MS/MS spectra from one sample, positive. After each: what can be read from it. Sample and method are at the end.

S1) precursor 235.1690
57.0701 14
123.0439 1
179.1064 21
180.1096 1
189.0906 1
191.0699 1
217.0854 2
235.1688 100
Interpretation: [M+H]+ of C15H22O2, probably 3,5-Ditert-butyl-4-hydroxybenzaldehyde, CC(C)(C)c1cc(C=O)cc(C(C)(C)C)c1O. RT 6.5 min.
Peak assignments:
m/z 235.1688 C15H23O2+ precursor
m/z 179.1064 C11H15O2+ (piece *c1cc(C=O)cc(C(C)(C)C)c1O)
m/z 57.0701 C4H9+ (piece *C(C)(C)C)
Possible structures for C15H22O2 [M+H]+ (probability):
88% 3,5-Ditert-butyl-4-hydroxybenzaldehyde, CC(C)(C)c1cc(C=O)cc(C(C)(C)C)c1O
6% 3,5-Di-tert-butylsalicylaldehyde, CC(C)(C)c1cc(C=O)c(O)c(C(C)(C)C)c1
6% not listed

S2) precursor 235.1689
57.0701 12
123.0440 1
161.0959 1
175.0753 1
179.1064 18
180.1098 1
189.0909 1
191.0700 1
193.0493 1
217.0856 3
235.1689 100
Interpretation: [M+H]+ of C15H22O2, probably 3,5-Ditert-butyl-4-hydroxybenzaldehyde, CC(C)(C)c1cc(C=O)cc(C(C)(C)C)c1O. RT 6.6 min.
Peak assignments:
m/z 235.1689 C15H23O2+ precursor
m/z 179.1064 C11H15O2+ (piece *c1cc(C=O)cc(C(C)(C)C)c1O)
m/z 57.0701 C4H9+ (piece *C(C)(C)C)
Possible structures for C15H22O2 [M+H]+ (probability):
87% 3,5-Ditert-butyl-4-hydroxybenzaldehyde, CC(C)(C)c1cc(C=O)cc(C(C)(C)C)c1O
6% 3,5-Di-tert-butylsalicylaldehyde, CC(C)(C)c1cc(C=O)c(O)c(C(C)(C)C)c1
7% not listed

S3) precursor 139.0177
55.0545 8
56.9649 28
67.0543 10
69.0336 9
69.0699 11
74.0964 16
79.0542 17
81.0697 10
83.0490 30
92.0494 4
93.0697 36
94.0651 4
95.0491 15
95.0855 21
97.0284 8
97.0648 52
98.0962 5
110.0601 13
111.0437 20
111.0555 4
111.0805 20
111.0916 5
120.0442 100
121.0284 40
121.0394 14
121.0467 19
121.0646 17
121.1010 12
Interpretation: Reads as calcium adduct ion (CaC4H7N2O+). A better scan would help confirm this. RT 6.3 min.

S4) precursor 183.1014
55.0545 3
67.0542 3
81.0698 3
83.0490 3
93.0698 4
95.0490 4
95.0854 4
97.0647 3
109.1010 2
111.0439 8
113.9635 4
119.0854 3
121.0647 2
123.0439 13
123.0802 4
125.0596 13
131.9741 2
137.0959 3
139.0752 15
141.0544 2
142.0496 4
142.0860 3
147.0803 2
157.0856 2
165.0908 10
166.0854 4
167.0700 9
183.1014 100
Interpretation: Ion C10H15O3+, likely [M+H]+ of C10H14O3; structure open. RT 6.3 min.
Peak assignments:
m/z 183.1014 C10H15O3+ precursor
m/z 167.0700 C9H11O3+ (CH4 lost)
m/z 165.0908 C10H13O2+ (H2O lost)
m/z 157.0856 C8H13O3+ (C2H2 lost)
m/z 147.0803 C10H11O+ (2 H2O lost)
m/z 141.0544 C7H9O3+ (C3H6 lost)
m/z 139.0752 C8H11O2+ (C2H4O lost)
m/z 137.0959 C9H13O+ (CH2O2 lost)
m/z 125.0596 C7H9O2+ (C3H6O lost)
m/z 123.0802 C8H11O+ (C2H4O2 lost)
m/z 123.0439 C7H7O2+ (C3H8O lost)
m/z 121.0647 C8H9O+ (C2H6O2 lost)
m/z 119.0854 C9H11+ (CH2O2 + H2O lost)
m/z 111.0439 C6H7O2+ (C4H8O lost)
m/z 109.1010 C8H13+ (C2H2O3 lost)
m/z 97.0647 C6H9O+ (C4H6O2 lost)
m/z 95.0854 C7H11+ (C3H4O3 lost)
m/z 95.0490 C6H7O+ (C4H8O2 lost)
m/z 93.0698 C7H9+ (C3H6O3 lost)
m/z 83.0490 C5H7O+ (C5H8O2 lost)
m/z 81.0698 C6H9+ (C4H6O3 lost)
m/z 67.0542 C5H7+ (C5H8O3 lost)
m/z 55.0545 C4H7+ (C6H8O3 lost)

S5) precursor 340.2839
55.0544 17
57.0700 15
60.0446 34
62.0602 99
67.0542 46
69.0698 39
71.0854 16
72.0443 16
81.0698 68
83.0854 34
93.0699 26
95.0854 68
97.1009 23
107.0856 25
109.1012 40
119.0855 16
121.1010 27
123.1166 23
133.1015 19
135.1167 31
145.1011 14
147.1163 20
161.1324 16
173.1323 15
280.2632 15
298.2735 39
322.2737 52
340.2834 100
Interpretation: Tentatively the lipid NAE 18:2;O (C20H37NO3, [M+H]+). RT 6.3 min.
Peak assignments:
m/z 340.2834 C20H38NO3+ precursor
m/z 322.2737 C20H36NO2+ (H2O lost)
m/z 298.2735 C18H36NO2+ (C2H2O lost)
m/z 280.2632 C18H34NO+ (C2H4O2 lost)
m/z 173.1323 C13H17+ (C7H21NO3 lost)
m/z 161.1324 C12H17+ (C8H21NO3 lost)
m/z 147.1163 C11H15+ (C9H23NO3 lost)
m/z 145.1011 C11H13+ (C9H25NO3 lost)
m/z 135.1167 C10H15+
m/z 133.1015 C10H13+
m/z 123.1166 C9H15+
m/z 119.0855 C9H11+
m/z 109.1012 C8H13+
m/z 107.0856 C8H11+
m/z 97.1009 C7H13+
m/z 95.0854 C7H11+
m/z 93.0699 C7H9+
m/z 83.0854 C6H11+
m/z 81.0698 C6H9+
m/z 72.0443 C3H6NO+
m/z 71.0854 C5H11+
m/z 69.0698 C5H9+
m/z 67.0542 C5H7+
m/z 62.0602 C2H8NO+
m/z 60.0446 C2H6NO+
m/z 57.0700 C4H9+
m/z 55.0544 C4H7+

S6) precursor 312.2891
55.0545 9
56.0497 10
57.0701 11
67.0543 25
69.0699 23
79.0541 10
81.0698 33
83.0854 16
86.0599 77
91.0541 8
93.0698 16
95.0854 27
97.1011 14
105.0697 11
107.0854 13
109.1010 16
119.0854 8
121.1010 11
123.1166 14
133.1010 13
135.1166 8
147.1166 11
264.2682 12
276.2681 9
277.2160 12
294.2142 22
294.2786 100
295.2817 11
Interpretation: Tentatively the lipid SPB 19:2;O2 (C19H37NO2, [M+H]+). RT 6.3 min.
Peak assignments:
m/z 294.2786 C19H36NO+ (H2O lost)
m/z 276.2681 C19H34N+ (2 H2O lost)
m/z 264.2682 C18H34N+ (CH4O2 lost)
m/z 147.1166 C11H15+ (C8H23NO2 lost)
m/z 135.1166 C10H15+ (C9H23NO2 lost)
m/z 133.1010 C10H13+ (C9H25NO2 lost)
m/z 123.1166 C9H15+ (C10H23NO2 lost)
m/z 119.0854 C9H11+ (C10H27NO2 lost)
m/z 109.1010 C8H13+
m/z 107.0854 C8H11+
m/z 105.0697 C8H9+
m/z 97.1011 C7H13+
m/z 95.0854 C7H11+
m/z 93.0698 C7H9+
m/z 91.0541 C7H7+
m/z 86.0599 C4H8NO+
m/z 83.0854 C6H11+
m/z 81.0698 C6H9+
m/z 79.0541 C6H7+
m/z 69.0699 C5H9+
m/z 67.0543 C5H7+
m/z 57.0701 C4H9+
m/z 56.0497 C3H6N+
m/z 55.0545 C4H7+

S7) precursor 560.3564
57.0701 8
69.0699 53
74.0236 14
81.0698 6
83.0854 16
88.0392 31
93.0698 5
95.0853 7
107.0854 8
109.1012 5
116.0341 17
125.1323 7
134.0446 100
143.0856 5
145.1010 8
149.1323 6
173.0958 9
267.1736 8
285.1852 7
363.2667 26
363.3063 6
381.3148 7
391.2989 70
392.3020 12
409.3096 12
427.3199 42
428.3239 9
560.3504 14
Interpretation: Ion C32H50NO7+, likely [M+H]+ of C32H49NO7; structure open. RT 6.6 min.
Peak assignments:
m/z 427.3199 C28H43O3+ (C4H7NO4 lost)
m/z 409.3096 C28H41O2+ (C4H9NO5 lost)
m/z 391.2989 C28H39O+ (C4H11NO6 lost)
m/z 381.3148 C27H41O+ (C5H9NO6 lost)
m/z 363.2667 C26H35O+ (C6H15NO6 lost)
m/z 285.1852 C19H25O2+
m/z 267.1736 C19H23O+
m/z 173.0958 C12H13O+
m/z 149.1323 C11H17+
m/z 145.1010 C11H13+
m/z 143.0856 C11H11+
m/z 134.0446 C4H8NO4+
m/z 125.1323 C9H17+
m/z 116.0341 C4H6NO3+
m/z 109.1012 C8H13+
m/z 107.0854 C8H11+
m/z 95.0853 C7H11+
m/z 93.0698 C7H9+
m/z 88.0392 C3H6NO2+
m/z 83.0854 C6H11+
m/z 81.0698 C6H9+
m/z 74.0236 C2H4NO2+
m/z 69.0699 C5H9+
m/z 57.0701 C4H9+

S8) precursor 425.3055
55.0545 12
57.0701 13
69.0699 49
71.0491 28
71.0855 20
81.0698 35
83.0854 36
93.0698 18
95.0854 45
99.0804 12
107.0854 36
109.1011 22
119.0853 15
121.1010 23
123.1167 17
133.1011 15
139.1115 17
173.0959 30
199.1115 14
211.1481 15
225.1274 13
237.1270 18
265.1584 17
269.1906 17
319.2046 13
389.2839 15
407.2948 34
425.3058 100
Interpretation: Ion formula C28H41O3+; adduct and structure open. A better scan would help confirm this. RT 6.5 min.
Peak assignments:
m/z 425.3058 C28H41O3+ precursor
m/z 407.2948 C28H39O2+ (H2O lost)
m/z 389.2839 C28H37O+ (2 H2O lost)
m/z 269.1906 C19H25O+ (C9H16O2 lost)
m/z 265.1584 C19H21O+ (C9H20O2 lost)
m/z 237.1270 C17H17O+ (C11H24O2 lost)
m/z 225.1274 C16H17O+
m/z 211.1481 C16H19+
m/z 199.1115 C14H15O+
m/z 173.0959 C12H13O+
m/z 139.1115 C9H15O+
m/z 133.1011 C10H13+
m/z 123.1167 C9H15+
m/z 119.0853 C9H11+
m/z 109.1011 C8H13+
m/z 107.0854 C8H11+
m/z 99.0804 C6H11O+
m/z 95.0854 C7H11+
m/z 93.0698 C7H9+
m/z 83.0854 C6H11+
m/z 81.0698 C6H9+
m/z 71.0855 C5H11+
m/z 71.0491 C4H7O+
m/z 69.0699 C5H9+
m/z 57.0701 C4H9+
m/z 55.0545 C4H7+

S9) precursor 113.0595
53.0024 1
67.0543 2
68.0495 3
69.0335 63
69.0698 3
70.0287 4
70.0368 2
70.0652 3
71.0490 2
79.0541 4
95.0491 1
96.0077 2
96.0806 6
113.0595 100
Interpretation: Tentatively (Hydroxyethyl)methacrylate, C=C(C)C(=O)OCCO (C6H10O3, [M+H-H2O]+). RT 6.7 min.
Peak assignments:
m/z 113.0595 C6H9O2+ precursor
m/z 69.0698 C5H9+ (CO2 lost)
m/z 69.0335 C4H5O+ (C2H4O lost)
Possible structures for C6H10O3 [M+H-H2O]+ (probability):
67% (Hydroxyethyl)methacrylate, C=C(C)C(=O)OCCO
33% not listed

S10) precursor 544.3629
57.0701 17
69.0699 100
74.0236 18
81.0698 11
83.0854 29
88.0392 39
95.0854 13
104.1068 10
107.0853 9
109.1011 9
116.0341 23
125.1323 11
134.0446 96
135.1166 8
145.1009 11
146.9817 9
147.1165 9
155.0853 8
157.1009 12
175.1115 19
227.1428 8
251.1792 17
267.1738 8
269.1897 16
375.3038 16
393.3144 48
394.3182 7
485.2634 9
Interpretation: Ion formula probably C32H50NO6+. This ion alone may not settle the call. RT 6.6 min.
Peak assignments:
m/z 393.3144 C28H41O+ (C4H9NO5 lost)
m/z 375.3038 C28H39+ (C4H11NO6 lost)
m/z 269.1897 C19H25O+
m/z 267.1738 C19H23O+
m/z 251.1792 C19H23+
m/z 227.1428 C16H19O+
m/z 175.1115 C12H15O+
m/z 157.1009 C12H13+
m/z 155.0853 C12H11+
m/z 147.1165 C11H15+
m/z 145.1009 C11H13+
m/z 135.1166 C10H15+
m/z 134.0446 C4H8NO4+
m/z 125.1323 C9H17+
m/z 116.0341 C4H6NO3+
m/z 109.1011 C8H13+
m/z 107.0853 C8H11+
m/z 104.1068 C5H14NO+
m/z 95.0854 C7H11+
m/z 88.0392 C3H6NO2+
m/z 83.0854 C6H11+
m/z 81.0698 C6H9+
m/z 74.0236 C2H4NO2+
m/z 69.0699 C5H9+
m/z 57.0701 C4H9+

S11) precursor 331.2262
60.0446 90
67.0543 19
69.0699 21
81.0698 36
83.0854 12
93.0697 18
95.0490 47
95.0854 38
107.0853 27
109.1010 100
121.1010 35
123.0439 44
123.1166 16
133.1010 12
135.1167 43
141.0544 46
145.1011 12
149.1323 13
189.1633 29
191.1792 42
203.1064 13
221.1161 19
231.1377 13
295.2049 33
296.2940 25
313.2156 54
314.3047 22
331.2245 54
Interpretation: Ion C21H31O3+, likely [M+H]+ of C21H30O3; structure open. RT 6.2 min.
Peak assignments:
m/z 331.2245 C21H31O3+ precursor
m/z 313.2156 C21H29O2+ (H2O lost)
m/z 295.2049 C21H27O+ (2 H2O lost)
m/z 231.1377 C15H19O2+ (C6H12O lost)
m/z 221.1161 C13H17O3+ (C8H14 lost)
m/z 203.1064 C13H15O2+ (C8H16O lost)
m/z 191.1792 C14H23+ (C7H8O3 lost)
m/z 189.1633 C14H21+ (C7H10O3 lost)
m/z 149.1323 C11H17+ (C10H14O3 lost)
m/z 145.1011 C11H13+ (C10H18O3 lost)
m/z 141.0544 C7H9O3+ (C14H22 lost)
m/z 135.1167 C10H15+ (C11H16O3 lost)
m/z 133.1010 C10H13+ (C11H18O3 lost)
m/z 123.1166 C9H15+
m/z 123.0439 C7H7O2+
m/z 109.1010 C8H13+
m/z 107.0853 C8H11+
m/z 95.0854 C7H11+
m/z 95.0490 C6H7O+
m/z 93.0697 C7H9+
m/z 83.0854 C6H11+
m/z 81.0698 C6H9+
m/z 69.0699 C5H9+
m/z 67.0543 C5H7+

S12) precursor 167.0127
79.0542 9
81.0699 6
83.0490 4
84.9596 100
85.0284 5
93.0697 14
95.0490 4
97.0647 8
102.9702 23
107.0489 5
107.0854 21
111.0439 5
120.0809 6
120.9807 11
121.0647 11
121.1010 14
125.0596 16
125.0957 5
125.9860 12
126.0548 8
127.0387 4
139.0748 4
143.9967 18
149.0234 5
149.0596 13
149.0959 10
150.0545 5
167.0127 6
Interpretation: Reads as calcium adduct ion (CaC5H7N2O2+). RT 6.4 min.

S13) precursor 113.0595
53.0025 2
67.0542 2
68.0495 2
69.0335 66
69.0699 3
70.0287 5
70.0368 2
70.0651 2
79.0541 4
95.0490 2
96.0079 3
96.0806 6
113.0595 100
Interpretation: Tentatively (Hydroxyethyl)methacrylate, C=C(C)C(=O)OCCO (C6H10O3, [M+H-H2O]+). RT 6.5 min.
Peak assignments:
m/z 113.0595 C6H9O2+ precursor
m/z 69.0699 C5H9+ (CO2 lost)
m/z 69.0335 C4H5O+ (C2H4O lost)
Possible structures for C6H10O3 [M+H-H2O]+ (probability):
67% (Hydroxyethyl)methacrylate, C=C(C)C(=O)OCCO
33% not listed

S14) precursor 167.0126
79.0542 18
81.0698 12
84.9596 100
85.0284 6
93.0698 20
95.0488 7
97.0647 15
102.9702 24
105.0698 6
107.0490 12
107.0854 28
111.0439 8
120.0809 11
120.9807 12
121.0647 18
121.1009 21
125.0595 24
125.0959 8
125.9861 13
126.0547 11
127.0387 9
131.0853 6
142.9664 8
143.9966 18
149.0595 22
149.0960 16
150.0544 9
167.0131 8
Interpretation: Reads as calcium adduct ion (CaC5H7N2O2+). RT 6.8 min.

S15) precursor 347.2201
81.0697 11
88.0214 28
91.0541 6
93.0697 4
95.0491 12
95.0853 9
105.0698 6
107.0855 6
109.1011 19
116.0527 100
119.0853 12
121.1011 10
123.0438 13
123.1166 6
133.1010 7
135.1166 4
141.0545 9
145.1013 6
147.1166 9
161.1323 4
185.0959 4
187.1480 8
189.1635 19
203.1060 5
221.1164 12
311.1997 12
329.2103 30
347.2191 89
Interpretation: Ion formula probably C21H31O4+. RT 6.8 min.
Peak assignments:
m/z 347.2191 C21H31O4+ precursor
m/z 329.2103 C21H29O3+ (H2O lost)
m/z 311.1997 C21H27O2+ (2 H2O lost)
m/z 221.1164 C13H17O3+ (C8H14O lost)
m/z 203.1060 C13H15O2+ (C8H16O2 lost)
m/z 189.1635 C14H21+ (C7H10O4 lost)
m/z 187.1480 C14H19+ (C7H12O4 lost)
m/z 185.0959 C13H13O+ (C8H18O3 lost)
m/z 161.1323 C12H17+ (C9H14O4 lost)
m/z 147.1166 C11H15+
m/z 145.1013 C11H13+
m/z 141.0545 C7H9O3+
m/z 135.1166 C10H15+
m/z 133.1010 C10H13+
m/z 123.1166 C9H15+
m/z 123.0438 C7H7O2+
m/z 119.0853 C9H11+
m/z 109.1011 C8H13+
m/z 107.0855 C8H11+
m/z 105.0698 C8H9+
m/z 95.0853 C7H11+
m/z 95.0491 C6H7O+
m/z 93.0697 C7H9+
m/z 91.0541 C7H7+
m/z 81.0697 C6H9+

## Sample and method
Sample origin: Alternaria
Acquired on: Q Exactive
Preparation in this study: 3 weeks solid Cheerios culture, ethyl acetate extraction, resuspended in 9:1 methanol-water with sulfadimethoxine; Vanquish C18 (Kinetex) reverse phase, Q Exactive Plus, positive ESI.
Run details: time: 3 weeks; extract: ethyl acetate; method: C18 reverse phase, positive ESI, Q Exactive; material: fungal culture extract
Title: Chemical and Genetic Fungal Diversity
Tags: LCMS, ALTERNARIA
MassIVE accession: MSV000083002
